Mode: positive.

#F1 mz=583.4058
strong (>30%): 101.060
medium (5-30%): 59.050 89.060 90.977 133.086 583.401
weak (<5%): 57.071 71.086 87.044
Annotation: Formula candidates: C29H59O11+, score 0.52. Top candidate: [M+H]+ of C29H58O11. Under C29H59O11+: fragments: 133.086 C6H13O3+, 101.060 C5H9O2+, 89.060 C4H9O2+, 59.050 C3H7O+. Eluted at 2770 s.

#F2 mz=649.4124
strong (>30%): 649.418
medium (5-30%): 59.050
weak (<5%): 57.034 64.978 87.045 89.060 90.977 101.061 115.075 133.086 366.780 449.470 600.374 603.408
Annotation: Precursor loses CH2O2 to 603.408. Small ions: 89.060 C4H9O2+, 87.045 C4H7O2+. Eluted at 2778 s.

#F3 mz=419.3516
strong (>30%): 107.049 [C7H7O+]
medium (5-30%): 57.071 [C4H9+] 71.086 [C5H11+] 85.102 [C6H13+] 149.023 149.060 [C9H9O2+] 278.209 387.236
weak (<5%): 121.065 238.218 339.264
Annotation: Likely formula C27H46O3 ([M+H]+, ion C27H47O3+). Eluted at 2784 s.
Chance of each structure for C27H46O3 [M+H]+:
octadecyl 3-(4-hydroxyphenyl)propanoate, CCCCCCCCCCCCCCCCCCOC(=O)CCc1ccc(O)cc1 0.29
none of these 0.71

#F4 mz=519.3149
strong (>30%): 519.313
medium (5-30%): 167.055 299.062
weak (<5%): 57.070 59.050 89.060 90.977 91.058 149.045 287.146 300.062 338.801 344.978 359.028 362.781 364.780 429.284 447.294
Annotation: Reads as siloxane background ion. Eluted at 2786 s.

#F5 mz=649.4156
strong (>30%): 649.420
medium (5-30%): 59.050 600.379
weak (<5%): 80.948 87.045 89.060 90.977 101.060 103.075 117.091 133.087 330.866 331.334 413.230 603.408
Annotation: Small ions: 133.087 C6H13O3+, 117.091 C6H13O2+, 101.060 C5H9O2+, 89.060 C4H9O2+, 87.045 C4H7O2+. Eluted at 2803 s.

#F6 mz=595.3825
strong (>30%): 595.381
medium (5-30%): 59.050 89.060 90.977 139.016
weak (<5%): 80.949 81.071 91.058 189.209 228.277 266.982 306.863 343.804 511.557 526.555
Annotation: Small ions: 89.060 C4H9O2+, 81.071 C6H9+. Eluted at 2811 s.

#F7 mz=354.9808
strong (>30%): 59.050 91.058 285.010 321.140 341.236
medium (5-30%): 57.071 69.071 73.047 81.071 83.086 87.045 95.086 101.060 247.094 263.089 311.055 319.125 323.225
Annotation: Small ions: 101.060 C5H9O2+, 95.086 C7H11+, 87.045 C4H7O2+, 83.086 C6H11+, 81.071 C6H9+. Eluted at 2812 s.

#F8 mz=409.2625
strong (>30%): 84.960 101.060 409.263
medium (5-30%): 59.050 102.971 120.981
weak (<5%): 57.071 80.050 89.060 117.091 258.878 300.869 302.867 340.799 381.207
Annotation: Small ions: 101.060 C5H9O2+, 89.060 C4H9O2+. Eluted at 2815 s.

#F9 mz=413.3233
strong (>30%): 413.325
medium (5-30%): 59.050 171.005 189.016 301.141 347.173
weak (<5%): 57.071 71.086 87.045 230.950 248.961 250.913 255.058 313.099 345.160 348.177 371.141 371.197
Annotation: Small ions: 87.045 C4H7O2+, 71.086 C5H11+. Eluted at 2816 s.

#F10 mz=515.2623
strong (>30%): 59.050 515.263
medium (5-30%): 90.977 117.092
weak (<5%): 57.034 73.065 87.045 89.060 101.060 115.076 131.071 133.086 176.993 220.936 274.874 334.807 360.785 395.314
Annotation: Small ions: 133.086 C6H13O3+, 131.071 C6H11O3+, 117.092 C6H13O2+, 115.076 C6H11O2+, 101.060 C5H9O2+, 89.060 C4H9O2+, 57.034 C3H5O+. Eluted at 2826 s.

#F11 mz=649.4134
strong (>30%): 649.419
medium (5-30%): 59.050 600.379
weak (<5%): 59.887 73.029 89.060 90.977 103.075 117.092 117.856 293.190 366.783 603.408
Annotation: Small ions: 117.092 C6H13O2+, 89.060 C4H9O2+. Eluted at 2829 s.

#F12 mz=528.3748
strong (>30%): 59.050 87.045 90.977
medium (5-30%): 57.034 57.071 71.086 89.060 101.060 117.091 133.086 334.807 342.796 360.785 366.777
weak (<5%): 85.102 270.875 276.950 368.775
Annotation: Small ions: 133.086 C6H13O3+, 117.091 C6H13O2+, 101.060 C5H9O2+, 89.060 C4H9O2+, 87.045 C4H7O2+, 71.086 C5H11+, 57.034 C3H5O+. Eluted at 2838 s.

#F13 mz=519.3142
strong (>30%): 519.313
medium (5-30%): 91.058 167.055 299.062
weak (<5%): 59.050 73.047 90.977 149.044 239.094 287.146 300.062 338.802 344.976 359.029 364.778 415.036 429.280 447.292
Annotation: Reads as siloxane background ion. Eluted at 2839 s.

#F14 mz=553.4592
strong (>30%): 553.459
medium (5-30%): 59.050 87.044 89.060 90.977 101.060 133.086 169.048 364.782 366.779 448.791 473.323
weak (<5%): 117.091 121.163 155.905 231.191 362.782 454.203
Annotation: Small ions: 133.086 C6H13O3+, 101.060 C5H9O2+, 89.060 C4H9O2+, 87.044 C4H7O2+. Eluted at 2846 s.

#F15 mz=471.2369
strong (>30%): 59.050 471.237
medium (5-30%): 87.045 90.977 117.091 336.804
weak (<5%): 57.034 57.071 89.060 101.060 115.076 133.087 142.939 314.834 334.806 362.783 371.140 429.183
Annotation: Small ions: 117.091 C6H13O2+, 115.076 C6H11O2+, 101.060 C5H9O2+, 89.060 C4H9O2+, 87.045 C4H7O2+, 57.034 C3H5O+. Eluted at 2856 s.

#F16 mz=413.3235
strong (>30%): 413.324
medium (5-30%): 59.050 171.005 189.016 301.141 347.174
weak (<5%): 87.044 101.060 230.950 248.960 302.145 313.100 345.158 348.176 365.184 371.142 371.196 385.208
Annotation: Small ions: 101.060 C5H9O2+, 87.044 C4H7O2+. Eluted at 2862 s.

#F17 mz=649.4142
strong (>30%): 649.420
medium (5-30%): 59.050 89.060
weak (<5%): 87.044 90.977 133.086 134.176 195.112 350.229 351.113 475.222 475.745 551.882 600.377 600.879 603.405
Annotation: Small ions: 133.086 C6H13O3+, 89.060 C4H9O2+, 87.044 C4H7O2+. Eluted at 2862 s.

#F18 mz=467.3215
strong (>30%): 101.060 [C5H9O2+]
medium (5-30%): 59.050 [C3H7O+] 89.060 [C4H9O2+] 90.977 254.248 285.290 294.315
weak (<5%): 133.086 264.995 312.836
Annotation: Likely formula C23H46O9 ([M+H]+, ion C23H47O9+). Eluted at 2867 s.
Chance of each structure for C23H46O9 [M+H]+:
CC(=O)OC(C)COC(C)COC(C)COC(C)COC(C)COC(C)COC(C)CO (in silico) 0.07
CC(=O)OCC(C)OCC(C)OCC(C)OCC(C)OCC(C)OCC(C)OCC(C)O (in silico) 0.03
none of these 0.90

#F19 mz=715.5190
strong (>30%): 59.050 [C3H7O+]
medium (5-30%): 57.034 [C3H5O+] 89.060 [C4H9O2+ from *COC(C)CO] 90.977 101.060 [C5H9O2+] 117.091 [C6H13O2+]
weak (<5%): 115.076 [C6H11O2+] 133.086 [C6H13O3+] 148.157 190.167 219.048 337.854 348.096 538.584
Annotation: Likely PPG (12), CC(O)COC(C)COC(C)COC(C)COC(C)COC(C)COC(C)COC(C)COC(C)COC(C)COC(C)COC(C)CO (C36H74O13, [M+H]+). Class: Organooxygen compounds. Eluted at 2878 s.
Chance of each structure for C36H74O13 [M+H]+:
PPG (12), CC(O)COC(C)COC(C)COC(C)COC(C)COC(C)COC(C)COC(C)COC(C)COC(C)COC(C)COC(C)CO 0.87
none of these 0.13

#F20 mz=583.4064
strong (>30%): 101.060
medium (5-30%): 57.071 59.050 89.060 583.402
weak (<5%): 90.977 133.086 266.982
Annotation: Small ions: 101.060 C5H9O2+, 89.060 C4H9O2+. Formula candidates: C29H59O11+, score 0.20. Eluted at 2887 s.

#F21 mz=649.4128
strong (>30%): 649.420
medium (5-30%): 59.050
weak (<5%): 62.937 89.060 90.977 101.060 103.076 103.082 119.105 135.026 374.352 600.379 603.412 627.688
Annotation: Small ions: 103.076 C5H11O2+, 101.060 C5H9O2+, 89.060 C4H9O2+. Eluted at 2890 s.

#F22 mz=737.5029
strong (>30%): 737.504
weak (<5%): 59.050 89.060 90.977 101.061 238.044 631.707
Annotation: Small ions: 89.060 C4H9O2+, 59.050 C3H7O+. Eluted at 2896 s.

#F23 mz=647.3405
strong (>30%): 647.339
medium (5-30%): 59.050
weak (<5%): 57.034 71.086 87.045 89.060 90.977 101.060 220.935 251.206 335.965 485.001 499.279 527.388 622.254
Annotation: Small ions: 101.060 C5H9O2+, 89.060 C4H9O2+, 87.045 C4H7O2+, 71.086 C5H11+. Eluted at 2898 s.

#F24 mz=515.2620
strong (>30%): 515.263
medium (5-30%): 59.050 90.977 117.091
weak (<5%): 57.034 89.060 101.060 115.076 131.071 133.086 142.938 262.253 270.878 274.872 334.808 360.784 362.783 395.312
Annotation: Small ions: 133.086 C6H13O3+, 131.071 C6H11O3+, 117.091 C6H13O2+, 115.076 C6H11O2+, 101.060 C5H9O2+, 89.060 C4H9O2+. Eluted at 2906 s.

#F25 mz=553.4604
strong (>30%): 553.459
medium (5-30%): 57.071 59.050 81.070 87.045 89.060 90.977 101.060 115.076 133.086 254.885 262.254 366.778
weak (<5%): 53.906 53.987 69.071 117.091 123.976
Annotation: Small ions: 133.086 C6H13O3+, 117.091 C6H13O2+, 115.076 C6H11O2+, 101.060 C5H9O2+, 89.060 C4H9O2+, 87.045 C4H7O2+, 81.070 C6H9+, 69.071 C5H9+, 59.050 C3H7O+. Eluted at 2932 s.

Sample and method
Species: Bathymodiolus gladius
MS platform: Q Exactive
Preparation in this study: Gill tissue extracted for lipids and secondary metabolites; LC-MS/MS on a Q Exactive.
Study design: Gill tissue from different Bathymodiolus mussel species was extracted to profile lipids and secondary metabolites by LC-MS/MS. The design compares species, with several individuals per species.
Material: gill tissue
Study: Bathymodiolus comp
Tags: metabolomics
Accession: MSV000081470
